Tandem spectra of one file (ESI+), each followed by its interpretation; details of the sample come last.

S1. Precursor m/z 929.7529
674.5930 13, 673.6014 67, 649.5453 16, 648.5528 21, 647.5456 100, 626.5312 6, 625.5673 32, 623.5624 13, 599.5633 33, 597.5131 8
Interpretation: Composition C59H102NaO6+; not identified further. This scan alone may not settle the call. Observed at 1652 s.

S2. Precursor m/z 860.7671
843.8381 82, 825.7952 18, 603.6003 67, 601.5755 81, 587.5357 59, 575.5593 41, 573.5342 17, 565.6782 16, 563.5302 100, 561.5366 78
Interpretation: Best ion formula, uncertain: C54H102NO6+. Observed at 1654 s.

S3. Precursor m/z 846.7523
829.7889 56, 811.7710 21, 601.5374 13 = C36H73O6+, 577.5808 18, 575.5273 21 = C37H69NO3+•, 573.5368 80, 551.5270 100, 549.5252 31 = C36H69O3+, 547.5457 17 = C37H71O2+, 523.5049 24
Interpretation: Best ion formula, uncertain: C53H100NO6+. Observed at 1648 s.

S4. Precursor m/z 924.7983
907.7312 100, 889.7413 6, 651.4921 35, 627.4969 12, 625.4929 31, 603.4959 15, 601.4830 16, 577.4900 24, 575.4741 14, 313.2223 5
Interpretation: Best ion formula, uncertain: C59H106NO6+. This scan alone may not settle the call. Some main peaks are unassigned, so the spectrum may be mixed. Observed at 1649 s.

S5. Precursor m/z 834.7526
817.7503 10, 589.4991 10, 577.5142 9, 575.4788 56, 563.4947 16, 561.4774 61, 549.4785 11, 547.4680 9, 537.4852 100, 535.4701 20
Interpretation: Likely formula C52H96O6 ([M+NH4]+, ion C52H100NO6+). Observed at 1650 s.

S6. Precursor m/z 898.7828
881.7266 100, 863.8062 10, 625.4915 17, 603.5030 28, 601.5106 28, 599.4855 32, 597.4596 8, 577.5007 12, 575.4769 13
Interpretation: Composition C57H104NO6+; not identified further. This scan alone may not settle the call. Some main peaks are unassigned, so the spectrum may be mixed. Observed at 1647 s.

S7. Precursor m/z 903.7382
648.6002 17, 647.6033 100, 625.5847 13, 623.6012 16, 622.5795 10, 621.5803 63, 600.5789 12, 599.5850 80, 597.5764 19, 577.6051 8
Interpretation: Best ion formula, uncertain: C57H100NaO6+. This scan alone may not settle the call. Observed at 1652 s.

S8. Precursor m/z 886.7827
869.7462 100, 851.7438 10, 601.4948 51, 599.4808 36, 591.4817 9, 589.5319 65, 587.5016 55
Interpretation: Best ion formula, uncertain: C56H104NO6+. Observed at 1646 s.

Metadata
Organism: Homo sapiens
MS platform: LTQ Velos ETD
Clinical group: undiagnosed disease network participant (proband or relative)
Material: blood plasma
Method: LC-MS/MS lipidomics, positive mode
Study: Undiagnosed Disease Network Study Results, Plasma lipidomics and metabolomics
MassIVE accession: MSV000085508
